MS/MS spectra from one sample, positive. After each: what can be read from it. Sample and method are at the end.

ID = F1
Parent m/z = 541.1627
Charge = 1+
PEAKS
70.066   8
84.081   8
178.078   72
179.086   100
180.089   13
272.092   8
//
Small ions: 84.081 C5H10N+. Formula: undetermined. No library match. Retention 7.1 min. Collision energy 55.

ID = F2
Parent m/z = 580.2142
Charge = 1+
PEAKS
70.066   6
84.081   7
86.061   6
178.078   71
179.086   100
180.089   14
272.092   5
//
Small ions: 86.061 C4H8NO+, 84.081 C5H10N+, 70.066 C4H8N+. Formula: undetermined. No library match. Retention 7.2 min. Collision energy 55.

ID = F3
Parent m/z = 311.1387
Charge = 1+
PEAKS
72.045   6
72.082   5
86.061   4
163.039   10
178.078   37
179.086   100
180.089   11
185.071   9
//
Ion C18H19N2O3+, likely [M+H]+ of C18H18N2O3; structure open. Class: Fluorenes. Retention 7.2 min. Collision energy 55.
Fragment ions: 185.071: C11H9N2O+ (C7H10O2 lost) | 179.086: C14H11+ (C4H8N2O3 lost) | 178.078: C14H10+• | 163.039: C9H7O3+ (C9H12N2 lost) | 72.082: C4H10N+ | 72.045: C3H6NO+
Chance of each structure: 9H-fluoren-9-ylmethyl N-(3-amino-3-oxopropyl)carbamate, NC(=O)CCNC(=O)OCC1c2ccccc2-c2ccccc21 as [M+H]+ (in silico) 0.14 | 9H-fluoren-9-ylmethyl 3-oxoazetidine-1-carboxylate, O=C1CN(C(=O)OCC2c3ccccc3-c3ccccc32)C1 as [M+NH4]+ 0.05 | not listed 0.81

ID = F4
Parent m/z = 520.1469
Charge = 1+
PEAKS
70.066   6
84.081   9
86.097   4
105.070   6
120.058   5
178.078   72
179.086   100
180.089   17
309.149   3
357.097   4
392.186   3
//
Small ions: 105.070 C8H9+, 84.081 C5H10N+. Formula: undetermined. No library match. Retention 7.3 min. Collision energy 55.

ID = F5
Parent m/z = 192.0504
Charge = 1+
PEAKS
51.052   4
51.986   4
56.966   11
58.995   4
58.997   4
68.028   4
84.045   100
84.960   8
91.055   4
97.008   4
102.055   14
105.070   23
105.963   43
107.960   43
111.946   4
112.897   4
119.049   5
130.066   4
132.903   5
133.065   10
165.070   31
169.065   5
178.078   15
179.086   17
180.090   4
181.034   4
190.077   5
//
Ion C6H10NO6+, likely [M+H]+ of C6H9NO6; structure open. Some main peaks are unassigned, so the spectrum may be mixed. Retention 7.5 min. Collision energy 55.

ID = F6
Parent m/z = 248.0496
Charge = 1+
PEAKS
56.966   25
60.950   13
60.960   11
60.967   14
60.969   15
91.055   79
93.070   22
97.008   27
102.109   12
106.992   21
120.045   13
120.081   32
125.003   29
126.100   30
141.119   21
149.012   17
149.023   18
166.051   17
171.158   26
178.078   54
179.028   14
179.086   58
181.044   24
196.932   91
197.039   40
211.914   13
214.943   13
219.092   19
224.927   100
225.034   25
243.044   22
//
Small ions: 93.070 C7H9+, 91.055 C7H7+. Formula: undetermined. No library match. The spectrum may be mixed. Retention 7.5 min. Collision energy 55.

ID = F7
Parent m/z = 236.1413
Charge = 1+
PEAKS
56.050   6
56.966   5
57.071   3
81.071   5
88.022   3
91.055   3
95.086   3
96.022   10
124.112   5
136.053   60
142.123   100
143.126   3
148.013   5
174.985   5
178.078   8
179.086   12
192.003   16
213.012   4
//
Small ions: 142.123 C8H16NO+, 81.071 C6H9+. Formula: undetermined. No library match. Retention 7.5 min. Collision energy 55.

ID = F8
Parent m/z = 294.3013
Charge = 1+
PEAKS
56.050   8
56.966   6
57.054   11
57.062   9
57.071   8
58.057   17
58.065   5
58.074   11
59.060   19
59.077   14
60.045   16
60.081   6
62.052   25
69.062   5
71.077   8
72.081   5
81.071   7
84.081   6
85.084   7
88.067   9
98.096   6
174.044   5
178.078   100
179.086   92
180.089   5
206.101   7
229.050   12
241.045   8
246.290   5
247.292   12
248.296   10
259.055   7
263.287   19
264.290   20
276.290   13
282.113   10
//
Neutral losses: H2O to 276.290, CH2O to 264.290, CH2O2 to 248.296. Small ions: 84.081 C5H10N+, 81.071 C6H9+, 72.081 C4H10N+, 59.060 C2H7N2+, 58.065 C3H8N+. Formula: undetermined. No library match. Retention 7.6 min. Collision energy 55.

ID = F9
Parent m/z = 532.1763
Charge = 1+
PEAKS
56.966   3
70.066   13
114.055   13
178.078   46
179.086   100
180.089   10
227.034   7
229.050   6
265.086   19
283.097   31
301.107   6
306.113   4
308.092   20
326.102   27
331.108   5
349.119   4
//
Small ions: 114.055 C5H8NO2+, 70.066 C4H8N+. Formula: undetermined. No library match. Retention 7.7 min. Collision energy 55.

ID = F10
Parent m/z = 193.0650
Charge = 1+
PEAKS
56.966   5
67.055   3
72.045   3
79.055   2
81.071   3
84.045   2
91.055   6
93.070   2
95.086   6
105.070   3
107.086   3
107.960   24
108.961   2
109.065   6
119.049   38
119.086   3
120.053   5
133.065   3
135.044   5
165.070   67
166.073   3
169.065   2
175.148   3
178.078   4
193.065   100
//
Best ion formula, uncertain: C14H9O+. The spectrum may be mixed. Retention 7.7 min. Collision energy 55.
Fragment ions: 193.065: precursor | 165.070: C13H9+ (CO lost)

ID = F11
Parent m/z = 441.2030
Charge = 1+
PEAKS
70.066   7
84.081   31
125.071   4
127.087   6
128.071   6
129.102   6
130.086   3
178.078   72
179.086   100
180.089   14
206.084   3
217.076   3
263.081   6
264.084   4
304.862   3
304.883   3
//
Best ion formula, uncertain: C24H29N2O6+. Retention 7.7 min. Collision energy 55.
Fragment ions: 179.086: C14H11+ | 178.078: C14H10+• | 129.102: C6H13N2O+ | 128.071: C6H10NO2+ | 127.087: C6H11N2O+ | 84.081: C5H10N+ | 70.066: C4H8N+
Chance of each structure for C24H28N2O6 [M+H]+: Fmoc-Dab(Boc)-OH, CC(C)(C)OC(=O)NCCC(NC(=O)OCC1c2ccccc2-c2ccccc21)C(=O)O 0.21 | CC(C)(C)OC(=O)NCCN(CC(=O)O)C(=O)OCC1c2ccccc2-c2ccccc21 0.05 | Boc-Dab(Fmoc)-OH, CC(C)(C)OC(=O)NC(CCNC(=O)OCC1c2ccccc2-c2ccccc21)C(=O)O 0.05 | CC(NC(=O)OC(C)(C)C)C(NC(=O)OCC1c2ccccc2-c2ccccc21)C(=O)O 0.03 | not listed 0.66

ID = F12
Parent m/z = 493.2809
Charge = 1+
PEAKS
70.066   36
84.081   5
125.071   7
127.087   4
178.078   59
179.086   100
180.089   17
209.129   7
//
Best ion formula, uncertain: C28H37N4O4+. Retention 7.8 min. Collision energy 55.
Fragment ions: 209.129: C11H17N2O2+ | 179.086: C14H11+ | 178.078: C14H10+• | 125.071: C6H9N2O+ | 84.081: C5H10N+ | 70.066: C4H8N+
Chance of each structure for C28H36N4O4 [M+H]+: CC(C)NC(=O)C(CCCNC(=O)OCC1c2ccccc2-c2ccccc21)NC(=O)C1CCCN1 0.10 | CCOc1ccc(NC(=O)C(Cc2ccccc2)NC(=O)C2CCN(C(=O)C3CCCN3)CC2)cc1 0.03 | not listed 0.87

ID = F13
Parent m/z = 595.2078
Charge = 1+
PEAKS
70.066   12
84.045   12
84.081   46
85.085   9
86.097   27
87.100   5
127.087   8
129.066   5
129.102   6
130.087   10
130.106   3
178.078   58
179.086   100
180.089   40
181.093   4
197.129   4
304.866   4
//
Small ions: 130.087 C6H12NO2+, 129.102 C6H13N2O+, 129.066 C5H9N2O2+, 127.087 C6H11N2O+, 86.097 C5H12N+, 84.081 C5H10N+, 84.045 C4H6NO+, 70.066 C4H8N+. Formula: undetermined. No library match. Retention 7.9 min. Collision energy 55.

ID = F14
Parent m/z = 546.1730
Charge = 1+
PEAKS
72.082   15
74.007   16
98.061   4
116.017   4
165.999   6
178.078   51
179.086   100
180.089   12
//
Best ion formula, uncertain: C26H32N3O6S2+. Retention 7.9 min. Collision energy 55.
Fragment ions: 165.999: C4H8NO2S2+ | 74.007: C2H4NS+ | 72.082: C4H10N+
Chance of each structure for C26H28N2O6S2 [M+NH4]+: CC(C)(C)SSCC(NC(=O)OCC1c2ccccc2-c2ccccc21)C(=O)ON1C(=O)CCC1=O 0.16 | not listed 0.84

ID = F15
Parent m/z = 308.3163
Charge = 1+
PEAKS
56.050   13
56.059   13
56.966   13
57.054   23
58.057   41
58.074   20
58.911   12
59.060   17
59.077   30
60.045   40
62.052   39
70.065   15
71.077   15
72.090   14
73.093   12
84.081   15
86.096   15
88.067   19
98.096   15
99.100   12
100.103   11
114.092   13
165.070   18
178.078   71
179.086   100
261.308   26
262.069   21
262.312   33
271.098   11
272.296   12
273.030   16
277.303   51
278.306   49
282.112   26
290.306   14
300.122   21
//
Neutral losses: H2O to 290.306, CH2O to 278.306, 2 H2O to 272.296, CH2O2 to 262.312. Small ions: 86.096 C5H12N+, 84.081 C5H10N+, 70.065 C4H8N+. Formula: undetermined. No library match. Retention 8.0 min. Collision energy 55.

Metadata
Organism or sample type: Bacteroides thetaiotaomicron
Instrument: Thermo Q-Exactive HF
Run details: material: microbial cells; treatment: 13C-labelled inulin tracer; time: 24 h; strain: ATCC 29148; method: Fmoc-derivatization-LC-HRMS
Title: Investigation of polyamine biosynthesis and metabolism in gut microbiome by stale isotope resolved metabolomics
